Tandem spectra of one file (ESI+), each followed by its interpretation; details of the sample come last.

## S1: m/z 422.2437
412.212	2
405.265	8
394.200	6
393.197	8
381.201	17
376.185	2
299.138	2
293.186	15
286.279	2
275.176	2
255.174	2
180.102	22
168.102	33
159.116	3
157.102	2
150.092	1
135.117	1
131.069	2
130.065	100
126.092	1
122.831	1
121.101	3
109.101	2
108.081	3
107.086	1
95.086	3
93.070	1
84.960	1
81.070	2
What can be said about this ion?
Ion C25H32N3O3+, likely [M+H]+ of C25H31N3O3; structure open. Confidence 0.87. RT = 294 s.
Peak assignments: m/z 130.065 C9H8N+; m/z 168.102 C9H14NO2+; m/z 180.102 C10H14NO2+; m/z 293.186 C16H25N2O3+

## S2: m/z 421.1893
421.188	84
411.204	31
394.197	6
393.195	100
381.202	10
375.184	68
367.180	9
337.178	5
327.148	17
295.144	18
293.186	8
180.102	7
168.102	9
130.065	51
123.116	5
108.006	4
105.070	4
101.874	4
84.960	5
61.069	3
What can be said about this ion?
Neutral losses: CO to 393.195, CH2O2 to 375.184. Fragments with one fitting formula: 130.065 C9H8N+. Commonly read as 130.065 (indole methylene), though other structures fit. Formula candidates: C21H30N2O5P+ (69% of fragment height). RT = 294 s

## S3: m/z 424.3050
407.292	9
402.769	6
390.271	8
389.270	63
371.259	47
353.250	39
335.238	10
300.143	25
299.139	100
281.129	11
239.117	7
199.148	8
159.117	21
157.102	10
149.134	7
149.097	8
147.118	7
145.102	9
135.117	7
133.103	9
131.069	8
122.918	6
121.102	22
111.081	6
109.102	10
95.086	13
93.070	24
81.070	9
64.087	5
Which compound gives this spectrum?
Composition C24H42NO5+; not identified further. Class: Steroids and steroid derivatives. Confidence 0.99. RT = 295 s.
Peak assignments: m/z 81.070 C6H9+; m/z 93.070 C7H9+; m/z 95.086 C7H11+; m/z 109.102 C8H13+; m/z 111.081 C7H11O+; m/z 121.102 C9H13+; m/z 135.117 C10H15+; m/z 145.102 C11H13+; m/z 147.118 C11H15+; m/z 149.097 C10H13O+; m/z 157.102 C12H13+; m/z 159.117 C12H15+; m/z 199.148 C15H19+; m/z 335.238 C24H31O+ loss of H11NO4; m/z 371.259 C24H35O3+ loss of 2 H2O + NH3; m/z 389.270 C24H37O4+ loss of H2O + NH3

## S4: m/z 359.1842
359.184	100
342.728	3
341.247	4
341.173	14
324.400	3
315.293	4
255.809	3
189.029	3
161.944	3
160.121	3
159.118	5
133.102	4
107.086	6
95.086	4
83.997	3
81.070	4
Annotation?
Composition C21H27O5+; not identified further. This scan alone may not settle the call. RT = 297 s

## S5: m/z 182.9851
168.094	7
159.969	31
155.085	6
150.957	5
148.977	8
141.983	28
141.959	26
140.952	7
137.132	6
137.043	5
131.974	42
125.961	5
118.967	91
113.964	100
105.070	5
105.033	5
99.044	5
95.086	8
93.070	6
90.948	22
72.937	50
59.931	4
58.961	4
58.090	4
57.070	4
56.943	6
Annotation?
Reads as inorganic or metal-containing ion. Confidence 0.80. RT = 297 s

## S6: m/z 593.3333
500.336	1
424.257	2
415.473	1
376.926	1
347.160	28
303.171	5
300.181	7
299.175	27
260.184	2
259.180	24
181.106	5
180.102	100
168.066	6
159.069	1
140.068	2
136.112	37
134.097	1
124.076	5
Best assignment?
Tentatively Urobilinogen, CCC1=C(C)C(Cc2[nH]c(Cc3[nH]c(CC4NC(=O)C(C)=C4CC)c(C)c3CCC(=O)O)c(CCC(=O)O)c2C)NC1=O (C33H44N4O6, [M+H]+). Confidence 0.61. RT = 301 s.
Chance of each structure for C33H44N4O6 [M+H]+: Urobilinogen, CCC1=C(C)C(Cc2[nH]c(Cc3[nH]c(CC4NC(=O)C(C)=C4CC)c(C)c3CCC(=O)O)c(CCC(=O)O)c2C)NC1=O: 0.61; CCC1=C(C)C(Cc2[nH]c(Cc3[nH]c(CC4NC(=O)C(CC)=C4C)c(C)c3CCC(=O)O)c(CCC(=O)O)c2C)NC1=O: 0.08; not listed: 0.31
Peak assignments: m/z 124.076 C7H10NO+; m/z 136.112 C9H14N+; m/z 168.066 C8H10NO3+; m/z 180.102 C10H14NO2+; m/z 259.180 C16H23N2O+; m/z 299.175 C18H23N2O2+; m/z 303.171 C17H23N2O3+; m/z 347.160 C18H23N2O5+

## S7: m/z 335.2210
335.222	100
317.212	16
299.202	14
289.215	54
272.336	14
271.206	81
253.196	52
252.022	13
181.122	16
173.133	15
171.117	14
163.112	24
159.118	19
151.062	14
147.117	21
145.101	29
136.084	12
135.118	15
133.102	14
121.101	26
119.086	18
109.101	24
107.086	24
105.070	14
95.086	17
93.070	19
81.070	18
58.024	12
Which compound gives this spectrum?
Ion C20H31O4+, likely [M+H]+ of C20H30O4; structure open. Confidence 0.85. RT = 302 s.
Peak assignments: m/z 81.070 C6H9+; m/z 93.070 C7H9+; m/z 95.086 C7H11+; m/z 105.070 C8H9+; m/z 107.086 C8H11+; m/z 109.101 C8H13+; m/z 119.086 C9H11+; m/z 121.101 C9H13+; m/z 133.102 C10H13+; m/z 135.118 C10H15+; m/z 145.101 C11H13+; m/z 147.117 C11H15+; m/z 159.118 C12H15+; m/z 163.112 C11H15O+; m/z 171.117 C13H15+; m/z 173.133 C13H17+; m/z 181.122 C11H17O2+; m/z 253.196 C19H25+ loss of CH6O4; m/z 271.206 C19H27O+ loss of CH2O2 + H2O; m/z 299.202 C20H27O2+ loss of 2 H2O; m/z 317.212 C20H29O3+ loss of H2O; m/z 335.222 C20H31O4+ precursor

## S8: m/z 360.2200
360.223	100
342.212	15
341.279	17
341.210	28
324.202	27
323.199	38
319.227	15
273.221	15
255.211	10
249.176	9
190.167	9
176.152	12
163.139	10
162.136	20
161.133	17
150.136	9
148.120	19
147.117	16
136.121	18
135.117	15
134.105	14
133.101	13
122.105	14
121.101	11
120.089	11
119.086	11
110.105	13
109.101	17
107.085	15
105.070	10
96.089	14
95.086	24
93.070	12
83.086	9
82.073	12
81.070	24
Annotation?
Fragments with one fitting formula: 161.133 C12H17+, 147.117 C11H15+, 135.117 C10H15+, 133.101 C10H13+, 121.101 C9H13+, 119.086 C9H11+, 109.101 C8H13+, 107.085 C8H11+, 105.070 C8H9+, 95.086 C7H11+, 93.070 C7H9+, 83.086 C6H11+, 81.070 C6H9+. RT = 305 s

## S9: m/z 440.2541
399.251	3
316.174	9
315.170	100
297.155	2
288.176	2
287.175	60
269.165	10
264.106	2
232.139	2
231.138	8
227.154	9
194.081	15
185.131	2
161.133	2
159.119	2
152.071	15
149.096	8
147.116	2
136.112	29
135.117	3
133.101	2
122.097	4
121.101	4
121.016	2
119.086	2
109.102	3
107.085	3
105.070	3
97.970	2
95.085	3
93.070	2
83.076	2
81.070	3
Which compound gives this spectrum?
Tentative composition C25H34N3O4+. The call may need more than this one scan. Confidence 0.65. RT = 305 s.
Peak assignments: m/z 122.097 C8H12N+; m/z 136.112 C9H14N+; m/z 149.096 C10H13O+; m/z 152.071 C8H10NO2+; m/z 194.081 C10H12NO3+; m/z 227.154 C15H19N2+; m/z 231.138 C15H19O2+; m/z 269.165 C17H21N2O+; m/z 287.175 C17H23N2O2+; m/z 315.170 C18H23N2O3+

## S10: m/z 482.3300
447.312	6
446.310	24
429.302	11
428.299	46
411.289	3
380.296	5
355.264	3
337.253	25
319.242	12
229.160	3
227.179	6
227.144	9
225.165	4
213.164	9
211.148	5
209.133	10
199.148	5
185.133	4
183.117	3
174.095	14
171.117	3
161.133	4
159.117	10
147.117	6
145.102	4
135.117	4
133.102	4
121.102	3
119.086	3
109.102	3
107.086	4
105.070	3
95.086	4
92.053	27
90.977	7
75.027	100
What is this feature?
Tentatively CSCCNC(=O)CCC(C)C1CCC2C3C(O)C(O)C4CC(O)CCC4(C)C3CCC12C (C27H47NO4S, [M+H]+). Confidence 0.55. RT = 306 s.
Chance of each structure for C27H47NO4S [M+H]+: CSCCNC(=O)CCC(C)C1CCC2C3C(O)C(O)C4CC(O)CCC4(C)C3CCC12C: 0.55; CSCCNC(=O)CCC(C)C1CCC2C3C(O)CC4CC(O)CCC4(C)C3CC(O)C12C: 0.17; not listed: 0.28
Peak assignments: m/z 75.027 C3H7S+; m/z 92.053 C3H10NS+; m/z 107.086 C8H11+; m/z 133.102 C10H13+; m/z 145.102 C11H13+; m/z 147.117 C11H15+; m/z 159.117 C12H15+; m/z 174.095 C8H16NOS+; m/z 199.148 C15H19+; m/z 209.133 C16H17+; m/z 211.148 C16H19+; m/z 213.164 C16H21+; m/z 227.144 C16H19O+; m/z 227.179 C17H23+; m/z 319.242 C24H31+; m/z 337.253 C24H33O+; m/z 380.296 C26H38NO+; m/z 428.299 C27H42NOS+ loss of 3 H2O; m/z 446.310 C27H44NO2S+ loss of 2 H2O

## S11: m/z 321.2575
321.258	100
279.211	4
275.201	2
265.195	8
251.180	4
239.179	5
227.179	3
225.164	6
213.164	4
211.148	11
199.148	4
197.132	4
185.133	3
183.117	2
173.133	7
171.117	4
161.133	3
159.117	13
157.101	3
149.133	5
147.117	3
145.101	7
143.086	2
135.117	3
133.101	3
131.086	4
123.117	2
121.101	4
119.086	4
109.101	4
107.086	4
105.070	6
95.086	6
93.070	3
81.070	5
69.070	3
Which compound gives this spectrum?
Tentative composition C24H33+. This scan alone may not settle the call. Confidence 0.85. RT = 306 s.
Chance of each structure for C24H36O2 [M+H-2H2O]+: CC12CCC(O)CC1=CC(O)C1C2CCC2(C)C(C3=CCCC3)CCC12: 0.26; CC#CC(C)(O)C1CCC2C3CC=C4CC(O)CCC4(C)C3CCC21C: 0.05; CC12CCC(C3=CCCC3)CC1=CC(O)C1C2CCC2(C)C(O)CCC12: 0.05; C=CCC1(O)CC2C3CC=C4CC(O)CCC4(C)C3CCC2(C)C1=CC: 0.03; not listed: 0.61
Peak assignments: m/z 69.070 C5H9+; m/z 81.070 C6H9+; m/z 93.070 C7H9+; m/z 95.086 C7H11+; m/z 105.070 C8H9+; m/z 107.086 C8H11+; m/z 109.101 C8H13+; m/z 119.086 C9H11+; m/z 121.101 C9H13+; m/z 123.117 C9H15+; m/z 131.086 C10H11+; m/z 133.101 C10H13+; m/z 135.117 C10H15+; m/z 143.086 C11H11+; m/z 145.101 C11H13+; m/z 147.117 C11H15+; m/z 149.133 C11H17+; m/z 157.101 C12H13+; m/z 159.117 C12H15+; m/z 161.133 C12H17+; m/z 171.117 C13H15+; m/z 173.133 C13H17+; m/z 183.117 C14H15+; m/z 185.133 C14H17+; m/z 197.132 C15H17+; m/z 199.148 C15H19+; m/z 211.148 C16H19+; m/z 213.164 C16H21+; m/z 225.164 C17H21+ loss of C7H12; m/z 227.179 C17H23+ loss of C7H10; m/z 239.179 C18H23+ loss of C6H10; m/z 251.180 C19H23+ loss of C5H10; m/z 265.195 C20H25+ loss of C4H8; m/z 279.211 C21H27+ loss of C3H6; m/z 321.258 C24H33+ precursor

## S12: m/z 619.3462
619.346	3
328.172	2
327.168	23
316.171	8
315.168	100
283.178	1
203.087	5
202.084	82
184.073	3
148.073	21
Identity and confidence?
Likely Stercobilinogen, CCC1C(=O)NC(Cc2[nH]c(Cc3[nH]c(CC4NC(=O)C(C)C4CC)c(C)c3CCC(=O)O)c(CCC(=O)O)c2C)C1C (C33H48N4O6, [M+Na]+). Confidence 0.77. RT = 310 s.
Chance of each structure for C33H48N4O6 [M+Na]+: Stercobilinogen, CCC1C(=O)NC(Cc2[nH]c(Cc3[nH]c(CC4NC(=O)C(C)C4CC)c(C)c3CCC(=O)O)c(CCC(=O)O)c2C)C1C: 0.77; not listed: 0.23
Peak assignments: m/z 148.073 C7H11NNaO+; m/z 202.084 C10H13NNaO2+; m/z 619.346 C33H48N4NaO6+ precursor

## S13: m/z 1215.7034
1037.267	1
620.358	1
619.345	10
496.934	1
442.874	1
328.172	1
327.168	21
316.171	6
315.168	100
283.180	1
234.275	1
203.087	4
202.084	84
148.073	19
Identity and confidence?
Tentative composition C66H96N8NaO12+. Confidence 0.88. RT = 311 s.
Chance of each structure for C33H48N4O6 [2M+Na]+: Stercobilinogen, CCC1C(=O)NC(Cc2[nH]c(Cc3[nH]c(CC4NC(=O)C(C)C4CC)c(C)c3CCC(=O)O)c(CCC(=O)O)c2C)C1C: 0.30; not listed: 0.70
Peak assignments: m/z 148.073 C7H11NNaO+

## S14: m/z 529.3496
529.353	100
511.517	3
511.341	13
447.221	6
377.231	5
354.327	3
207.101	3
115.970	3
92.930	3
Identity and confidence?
Tentative composition C30H50NaO6+. Confidence 0.87. RT = 312 s.
Chance of each structure for C30H50O6 [M+Na]+: CC(C)(O)C(O)CCC(CO)C1CCC2(C)C3=C(CC(O)C12C)C1(C)CC(=O)C(O)C(C)(C)C1CC3: 0.11; Fasciculol I, CC(C)(O)C(O)CCC(CO)C1CCC2(C)C3=C(CC(=O)C12C)C1(C)CC(O)C(O)C(C)(C)C1CC3: 0.05; not listed: 0.84
Peak assignments: m/z 207.101 C12H15O3+; m/z 511.341 C30H48NaO5+ loss of H2O; m/z 529.353 C30H50NaO6+ precursor

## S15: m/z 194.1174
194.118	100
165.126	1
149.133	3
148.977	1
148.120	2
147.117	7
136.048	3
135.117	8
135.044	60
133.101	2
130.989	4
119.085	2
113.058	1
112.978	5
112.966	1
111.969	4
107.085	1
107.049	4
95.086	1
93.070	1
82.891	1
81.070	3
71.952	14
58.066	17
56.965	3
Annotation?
Ion C11H16NO2+, likely [M]+ of C11H16NO2; structure open. Confidence 0.78. RT = 312 s.
Chance of each structure for C11H16NO2 [M]+: (4-carboxyphenyl)methyl-trimethylazanium, C[N+](C)(C)Cc1ccc(C(=O)O)cc1: 0.48; (3-carboxyphenyl)methyl-trimethylazanium, C[N+](C)(C)Cc1cccc(C(=O)O)c1: 0.03; not listed: 0.49
Peak assignments: m/z 58.066 C3H8N+; m/z 81.070 C6H9+; m/z 107.049 C7H7O+ loss of C4H9NO; m/z 135.044 C8H7O2+ loss of C3H9N; m/z 135.117 C10H15+ loss of CHNO2; m/z 194.118 C11H16NO2+ precursor

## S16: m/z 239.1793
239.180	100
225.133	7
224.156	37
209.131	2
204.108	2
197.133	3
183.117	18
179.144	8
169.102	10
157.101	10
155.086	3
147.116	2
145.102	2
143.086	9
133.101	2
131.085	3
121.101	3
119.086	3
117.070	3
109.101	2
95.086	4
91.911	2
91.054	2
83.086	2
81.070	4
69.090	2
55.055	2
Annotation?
Tentative composition C18H23+. Confidence 0.78. RT = 312 s.
Peak assignments: m/z 55.055 C4H7+; m/z 81.070 C6H9+; m/z 83.086 C6H11+; m/z 91.054 C7H7+; m/z 95.086 C7H11+; m/z 109.101 C8H13+; m/z 117.070 C9H9+; m/z 119.086 C9H11+; m/z 121.101 C9H13+; m/z 131.085 C10H11+; m/z 133.101 C10H13+; m/z 143.086 C11H11+ loss of C7H12; m/z 145.102 C11H13+ loss of C7H10; m/z 147.116 C11H15+ loss of C7H8; m/z 155.086 C12H11+ loss of C6H12; m/z 157.101 C12H13+ loss of C6H10; m/z 169.102 C13H13+ loss of C5H10; m/z 183.117 C14H15+ loss of C4H8; m/z 197.133 C15H17+ loss of C3H6; m/z 224.156 C17H20+•; m/z 239.180 C18H23+ precursor

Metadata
Species: Rattus norvegicus
Acquired on: Q Exactive
Preparation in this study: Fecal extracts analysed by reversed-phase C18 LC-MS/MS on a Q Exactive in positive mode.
Treatment: control diet
Setting: normal light-dark cycle
Material: feces
Data set: ONR Primary - Rat - fecal
Repository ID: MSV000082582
